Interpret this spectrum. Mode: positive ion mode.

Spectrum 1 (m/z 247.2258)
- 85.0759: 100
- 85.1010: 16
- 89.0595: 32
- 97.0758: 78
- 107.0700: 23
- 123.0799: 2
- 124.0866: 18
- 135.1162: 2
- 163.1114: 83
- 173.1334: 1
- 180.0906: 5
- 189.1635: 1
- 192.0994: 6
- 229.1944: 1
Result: Ion formula C14H31O3+; adduct and structure open. This scan alone may not settle the call. Some main peaks are unassigned, so the spectrum may be mixed. It comes off at 5.1 min.

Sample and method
Source: Homo sapiens
Instrument: Q Exactive
Study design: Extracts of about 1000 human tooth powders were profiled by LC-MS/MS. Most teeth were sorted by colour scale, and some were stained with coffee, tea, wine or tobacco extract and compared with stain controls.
Material: tooth powder
Clinical group: no disease reported
Method: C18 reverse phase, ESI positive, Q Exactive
Extract: methanol-water (1:1)
Dataset: phase2 1000 teeth
Tags: Teeth, Stains
MassIVE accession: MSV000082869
